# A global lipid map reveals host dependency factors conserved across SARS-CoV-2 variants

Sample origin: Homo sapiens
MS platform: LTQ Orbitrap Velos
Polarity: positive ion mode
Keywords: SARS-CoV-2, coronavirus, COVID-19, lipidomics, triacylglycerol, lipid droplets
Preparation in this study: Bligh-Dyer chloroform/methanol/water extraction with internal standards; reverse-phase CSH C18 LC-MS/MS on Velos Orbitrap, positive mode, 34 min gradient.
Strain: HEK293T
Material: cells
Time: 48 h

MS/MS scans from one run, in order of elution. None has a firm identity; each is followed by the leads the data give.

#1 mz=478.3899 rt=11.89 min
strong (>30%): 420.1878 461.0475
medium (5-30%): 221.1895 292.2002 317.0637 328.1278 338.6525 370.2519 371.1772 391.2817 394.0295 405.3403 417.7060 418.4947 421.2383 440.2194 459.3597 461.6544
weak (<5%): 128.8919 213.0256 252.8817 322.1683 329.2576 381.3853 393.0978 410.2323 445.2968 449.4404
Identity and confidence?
Ion formula probably C29H52NO4+. Some main peaks are unassigned, so the spectrum may be mixed.

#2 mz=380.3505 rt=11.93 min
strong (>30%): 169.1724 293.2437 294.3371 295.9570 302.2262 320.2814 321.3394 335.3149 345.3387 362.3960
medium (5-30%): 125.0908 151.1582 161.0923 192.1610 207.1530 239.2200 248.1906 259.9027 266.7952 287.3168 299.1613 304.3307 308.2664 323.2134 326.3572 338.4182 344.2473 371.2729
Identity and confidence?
Composition C22H47NNaO2+; not identified further. Another ion of the same compound would help confirm this.

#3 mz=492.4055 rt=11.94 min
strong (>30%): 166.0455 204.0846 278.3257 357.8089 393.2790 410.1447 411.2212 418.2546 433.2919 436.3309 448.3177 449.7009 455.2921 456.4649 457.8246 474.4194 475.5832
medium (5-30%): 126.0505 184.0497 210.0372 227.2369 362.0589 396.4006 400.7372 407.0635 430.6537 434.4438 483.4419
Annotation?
Ion formula probably C30H54NO4+. A better scan would help confirm this. Some main peaks are unassigned, so the spectrum may be mixed.

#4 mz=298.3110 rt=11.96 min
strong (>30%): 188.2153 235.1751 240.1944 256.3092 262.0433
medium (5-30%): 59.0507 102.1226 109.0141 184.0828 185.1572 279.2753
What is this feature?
Ion formula probably C19H40NO+. Some main peaks are unassigned, so the spectrum may be mixed.

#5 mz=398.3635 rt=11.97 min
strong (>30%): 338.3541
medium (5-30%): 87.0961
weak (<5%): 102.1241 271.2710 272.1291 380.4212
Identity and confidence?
Ion formula probably C24H48NO3+. A better scan would help confirm this. (p = 0.72)

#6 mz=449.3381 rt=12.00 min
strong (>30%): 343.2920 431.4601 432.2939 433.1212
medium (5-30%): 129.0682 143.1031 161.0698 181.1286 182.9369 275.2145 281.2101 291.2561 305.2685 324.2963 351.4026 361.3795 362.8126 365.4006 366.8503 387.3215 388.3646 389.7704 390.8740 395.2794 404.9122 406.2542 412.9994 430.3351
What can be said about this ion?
Ion formula probably C26H45N2O4+. A better scan would help confirm this. Some main peaks are unassigned, so the spectrum may be mixed.

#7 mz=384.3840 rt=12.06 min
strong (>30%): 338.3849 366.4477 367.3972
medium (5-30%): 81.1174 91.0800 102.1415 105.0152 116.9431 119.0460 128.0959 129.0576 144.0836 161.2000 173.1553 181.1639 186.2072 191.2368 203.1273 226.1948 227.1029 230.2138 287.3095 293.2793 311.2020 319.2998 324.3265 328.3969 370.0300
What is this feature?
Ion formula probably C24H50NO2+. Some main peaks are unassigned, so the spectrum may be mixed.

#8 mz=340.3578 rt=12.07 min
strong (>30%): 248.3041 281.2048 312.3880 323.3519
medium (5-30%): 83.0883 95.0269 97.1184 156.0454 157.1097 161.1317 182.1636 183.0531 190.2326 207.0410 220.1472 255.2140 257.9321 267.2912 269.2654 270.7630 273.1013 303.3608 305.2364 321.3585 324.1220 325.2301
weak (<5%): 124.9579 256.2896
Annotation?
Ion formula probably C22H46NO+. A better scan would help confirm this. Some main peaks are unassigned, so the spectrum may be mixed.

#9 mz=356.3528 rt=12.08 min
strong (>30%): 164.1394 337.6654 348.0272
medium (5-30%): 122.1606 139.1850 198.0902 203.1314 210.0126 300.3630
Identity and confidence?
Composition C22H46NO2+; not identified further. Some main peaks are unassigned, so the spectrum may be mixed.

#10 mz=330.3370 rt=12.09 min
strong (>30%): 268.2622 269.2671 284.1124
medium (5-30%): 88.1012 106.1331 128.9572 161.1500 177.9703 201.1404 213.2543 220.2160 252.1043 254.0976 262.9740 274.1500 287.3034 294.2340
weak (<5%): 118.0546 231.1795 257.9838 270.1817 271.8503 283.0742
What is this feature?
Ion formula probably C20H44NO2+. Some main peaks are unassigned, so the spectrum may be mixed.

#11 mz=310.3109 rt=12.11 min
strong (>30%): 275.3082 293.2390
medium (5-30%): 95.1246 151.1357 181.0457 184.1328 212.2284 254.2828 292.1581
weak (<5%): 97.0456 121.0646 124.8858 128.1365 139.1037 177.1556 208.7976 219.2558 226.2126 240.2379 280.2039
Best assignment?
Composition C20H40NO+; not identified further. A better scan would help confirm this. Some main peaks are unassigned, so the spectrum may be mixed.

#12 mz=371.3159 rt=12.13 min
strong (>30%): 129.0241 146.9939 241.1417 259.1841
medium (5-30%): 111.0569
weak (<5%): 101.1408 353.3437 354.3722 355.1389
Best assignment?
Composition C22H43O4+; not identified further. A better scan would help confirm this. Some main peaks are unassigned, so the spectrum may be mixed.

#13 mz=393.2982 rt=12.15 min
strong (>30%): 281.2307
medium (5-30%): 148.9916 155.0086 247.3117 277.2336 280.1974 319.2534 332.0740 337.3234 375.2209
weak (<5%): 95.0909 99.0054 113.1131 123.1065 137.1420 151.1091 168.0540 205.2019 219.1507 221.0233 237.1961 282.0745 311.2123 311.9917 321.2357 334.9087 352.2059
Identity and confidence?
Composition C22H42NaO4+; not identified further. Another ion of the same compound would help confirm this. Some main peaks are unassigned, so the spectrum may be mixed.

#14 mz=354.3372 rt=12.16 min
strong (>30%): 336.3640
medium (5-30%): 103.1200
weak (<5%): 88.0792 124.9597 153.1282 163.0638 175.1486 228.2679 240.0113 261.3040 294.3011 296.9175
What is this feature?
Ion formula probably C22H44NO2+. Some main peaks are unassigned, so the spectrum may be mixed.

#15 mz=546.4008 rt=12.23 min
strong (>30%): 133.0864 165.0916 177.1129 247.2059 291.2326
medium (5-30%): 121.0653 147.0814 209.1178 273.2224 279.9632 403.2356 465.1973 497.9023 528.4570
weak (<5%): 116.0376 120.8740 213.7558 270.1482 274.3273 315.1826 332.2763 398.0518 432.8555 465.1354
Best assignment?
[M+NH4]+ of C29H52O8; a weak lead is CCCCCCCCCc1ccc(OCCOCCOCCOCCOCCOCCOCCO)cc1 or something close to it. (p = 0.51).
Chance of each structure for C29H52O8 [M+NH4]+: CCCCCCCCCc1ccc(OCCOCCOCCOCCOCCOCCOCCO)cc1 0.21 | CCCCCCC(C)(C)c1ccc(OCCOCCOCCOCCOCCOCCOCCO)cc1 0.17 | none of these 0.62
Peak assignments: m/z 291.2326 C19H31O2+ | m/z 273.2224 C19H29O+ | m/z 247.2059 C17H27O+ | m/z 209.1178 C12H17O3+ | m/z 165.0916 C10H13O2+ | m/z 147.0814 C10H11O+ | m/z 121.0653 C8H9O+

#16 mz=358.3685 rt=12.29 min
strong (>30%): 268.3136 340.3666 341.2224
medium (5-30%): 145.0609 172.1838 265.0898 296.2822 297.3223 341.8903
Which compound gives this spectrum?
Ion formula probably C22H48NO2+. Some main peaks are unassigned, so the spectrum may be mixed.

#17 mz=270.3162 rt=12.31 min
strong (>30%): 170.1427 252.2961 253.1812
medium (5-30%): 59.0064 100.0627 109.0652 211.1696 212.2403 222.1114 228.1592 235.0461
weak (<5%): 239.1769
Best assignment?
Ion formula probably C18H40N+. Some main peaks are unassigned, so the spectrum may be mixed.

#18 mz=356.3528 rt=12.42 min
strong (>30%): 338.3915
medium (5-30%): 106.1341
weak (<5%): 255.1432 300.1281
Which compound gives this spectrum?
Composition C22H46NO2+; not identified further. Some main peaks are unassigned, so the spectrum may be mixed.

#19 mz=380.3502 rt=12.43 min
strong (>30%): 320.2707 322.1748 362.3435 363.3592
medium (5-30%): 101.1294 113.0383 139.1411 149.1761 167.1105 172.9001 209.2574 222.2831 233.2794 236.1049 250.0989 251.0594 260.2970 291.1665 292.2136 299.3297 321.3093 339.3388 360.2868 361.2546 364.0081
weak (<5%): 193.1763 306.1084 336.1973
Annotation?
Ion formula probably C22H47NNaO2+. Another ion of the same compound would help confirm this. Some main peaks are unassigned, so the spectrum may be mixed.
